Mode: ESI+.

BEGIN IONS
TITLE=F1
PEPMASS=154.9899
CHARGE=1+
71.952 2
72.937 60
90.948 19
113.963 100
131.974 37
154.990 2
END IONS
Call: Reads as inorganic or metal-containing ion. (p = 0.80). tR 105 s.

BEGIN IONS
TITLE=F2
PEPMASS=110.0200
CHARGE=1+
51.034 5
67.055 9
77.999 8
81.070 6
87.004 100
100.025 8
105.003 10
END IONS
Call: Probably not a sample metabolite as such: magnesium adduct ion, MgC2H4N3O+. This scan alone may not settle the call. (p = 0.90). tR 79 s.

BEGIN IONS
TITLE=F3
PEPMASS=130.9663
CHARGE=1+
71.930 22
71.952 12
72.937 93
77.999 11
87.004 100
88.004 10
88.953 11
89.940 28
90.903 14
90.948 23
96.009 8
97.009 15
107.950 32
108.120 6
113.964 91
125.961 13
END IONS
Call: Probably not a sample metabolite as such: iron adduct ion, FeC2H5NO2+. (p = 0.97). tR 124 s.

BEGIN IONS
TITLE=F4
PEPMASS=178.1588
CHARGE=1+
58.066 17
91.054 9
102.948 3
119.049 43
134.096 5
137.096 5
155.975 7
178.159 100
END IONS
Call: Ion formula probably C12H20N+. tR 123 s.

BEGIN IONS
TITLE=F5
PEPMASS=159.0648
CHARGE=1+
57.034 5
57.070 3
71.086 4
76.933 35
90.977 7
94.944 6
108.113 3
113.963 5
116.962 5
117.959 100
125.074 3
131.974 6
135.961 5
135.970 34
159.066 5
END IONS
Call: Reads as inorganic or metal-containing ion. (p = 0.80). tR 127 s.

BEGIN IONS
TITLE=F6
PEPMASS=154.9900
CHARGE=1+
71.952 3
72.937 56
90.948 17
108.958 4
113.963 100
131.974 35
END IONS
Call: Reads as inorganic or metal-containing ion. (p = 0.80). tR 83 s.

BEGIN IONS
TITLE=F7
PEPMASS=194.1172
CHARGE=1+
58.066 19 C3H8N+ loss of C8H8O2
71.952 2
107.049 2
135.044 70 C8H7O2+ loss of C3H9N
136.047 1
194.117 100 C11H16NO2+ (precursor)
END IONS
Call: [M]+ of C11H16NO2; a weak lead is (4-carboxyphenyl)methyl-trimethylazanium, C[N+](C)(C)Cc1ccc(C(=O)O)cc1 or something close to it. (p = 0.52). tR 100 s.
Possible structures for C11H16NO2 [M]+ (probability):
  (4-carboxyphenyl)methyl-trimethylazanium, C[N+](C)(C)Cc1ccc(C(=O)O)cc1 (35%)
  (3-carboxyphenyl)methyl-trimethylazanium, C[N+](C)(C)Cc1cccc(C(=O)O)c1 (6%)
  not listed (59%)

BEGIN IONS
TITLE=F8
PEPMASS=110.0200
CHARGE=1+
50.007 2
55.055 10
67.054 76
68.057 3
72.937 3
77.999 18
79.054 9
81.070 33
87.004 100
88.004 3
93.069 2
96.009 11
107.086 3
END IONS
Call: No formula scored well. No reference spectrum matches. tR 119 s.

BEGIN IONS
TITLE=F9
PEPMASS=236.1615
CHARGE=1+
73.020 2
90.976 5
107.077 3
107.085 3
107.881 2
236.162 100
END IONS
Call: Composition C12H23NNaO2+; not identified further. This ion alone may not settle the call. tR 133 s.

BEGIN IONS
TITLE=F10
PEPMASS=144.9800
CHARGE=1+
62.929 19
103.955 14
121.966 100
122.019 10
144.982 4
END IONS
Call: Reads as inorganic or metal-containing ion. (p = 0.80). tR 130 s.

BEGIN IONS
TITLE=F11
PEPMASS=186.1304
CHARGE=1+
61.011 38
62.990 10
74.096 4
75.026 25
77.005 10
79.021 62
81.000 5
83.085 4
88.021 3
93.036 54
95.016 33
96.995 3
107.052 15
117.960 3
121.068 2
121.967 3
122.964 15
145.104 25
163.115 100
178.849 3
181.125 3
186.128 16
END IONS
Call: Ion formula probably C10H20NS+. This scan alone may not settle the call. Some main peaks are unassigned, so the spectrum may be mixed. tR 133 s.

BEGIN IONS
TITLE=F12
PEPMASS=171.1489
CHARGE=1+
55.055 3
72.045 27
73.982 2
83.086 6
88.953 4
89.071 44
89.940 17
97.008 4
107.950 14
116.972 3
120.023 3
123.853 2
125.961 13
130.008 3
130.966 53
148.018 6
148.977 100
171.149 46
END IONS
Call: Ion formula probably C9H19N2O+. Some main peaks are unassigned, so the spectrum may be mixed. tR 98 s.

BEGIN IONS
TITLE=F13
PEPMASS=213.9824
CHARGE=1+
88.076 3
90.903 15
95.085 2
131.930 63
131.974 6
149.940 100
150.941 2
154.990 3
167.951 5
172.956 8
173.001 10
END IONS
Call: Reads as inorganic or metal-containing ion. (p = 0.80). tR 133 s.

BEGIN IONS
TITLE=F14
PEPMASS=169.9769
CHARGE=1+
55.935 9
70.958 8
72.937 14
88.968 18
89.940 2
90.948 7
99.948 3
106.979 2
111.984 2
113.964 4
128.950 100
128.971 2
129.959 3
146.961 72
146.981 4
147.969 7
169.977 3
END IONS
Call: Reads as inorganic or metal-containing ion. (p = 0.80). tR 130 s.

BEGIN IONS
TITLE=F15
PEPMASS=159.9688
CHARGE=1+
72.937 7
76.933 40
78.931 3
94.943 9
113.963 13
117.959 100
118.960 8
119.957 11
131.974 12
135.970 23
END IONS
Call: Reads as inorganic or metal-containing ion. (p = 0.80). tR 130 s.

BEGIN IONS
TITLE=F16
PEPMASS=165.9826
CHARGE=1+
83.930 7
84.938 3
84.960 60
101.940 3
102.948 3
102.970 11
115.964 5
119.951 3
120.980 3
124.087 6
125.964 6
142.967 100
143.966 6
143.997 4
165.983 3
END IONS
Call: Reads as inorganic or metal-containing ion. (p = 0.80). tR 128 s.

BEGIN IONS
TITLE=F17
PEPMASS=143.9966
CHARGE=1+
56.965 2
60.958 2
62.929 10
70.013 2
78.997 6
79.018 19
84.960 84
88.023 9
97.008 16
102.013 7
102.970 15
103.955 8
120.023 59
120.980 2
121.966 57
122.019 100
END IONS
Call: Reads as inorganic or metal-containing ion. This scan alone may not settle the call. (p = 0.78). tR 119 s.

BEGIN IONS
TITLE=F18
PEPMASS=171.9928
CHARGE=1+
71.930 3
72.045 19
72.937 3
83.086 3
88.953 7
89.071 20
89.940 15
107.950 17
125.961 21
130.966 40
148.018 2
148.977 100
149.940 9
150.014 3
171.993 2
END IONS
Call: Reads as inorganic or metal-containing ion. (p = 0.80). tR 115 s.

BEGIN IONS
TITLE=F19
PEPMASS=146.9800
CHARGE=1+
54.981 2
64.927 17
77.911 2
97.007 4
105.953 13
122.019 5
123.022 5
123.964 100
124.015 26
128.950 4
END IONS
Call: Reads as inorganic or metal-containing ion. This scan alone may not settle the call. (p = 0.78). tR 118 s.

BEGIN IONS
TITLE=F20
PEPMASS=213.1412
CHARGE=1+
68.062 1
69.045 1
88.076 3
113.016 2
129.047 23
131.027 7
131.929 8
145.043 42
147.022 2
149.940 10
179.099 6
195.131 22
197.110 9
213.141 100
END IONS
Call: Reads as inorganic or metal-containing ion. This scan alone may not settle the call. (p = 0.78). tR 125 s.

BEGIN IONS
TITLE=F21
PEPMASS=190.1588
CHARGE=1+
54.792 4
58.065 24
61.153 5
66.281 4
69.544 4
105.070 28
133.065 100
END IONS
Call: C13H20N+; most likely C13H19N as [M+H]+. No structure assigned. Some main peaks are unassigned, so the spectrum may be mixed. tR 110 s.

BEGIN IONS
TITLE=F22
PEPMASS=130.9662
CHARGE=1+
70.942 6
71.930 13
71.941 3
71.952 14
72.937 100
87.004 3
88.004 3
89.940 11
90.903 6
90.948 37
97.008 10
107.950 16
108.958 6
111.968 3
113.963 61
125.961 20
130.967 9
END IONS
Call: Reads as inorganic or metal-containing ion. (p = 0.80). tR 81 s.

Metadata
Acquired on: Q Exactive
Run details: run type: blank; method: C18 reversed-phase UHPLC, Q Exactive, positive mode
Data set: SEED - Rat Cecum
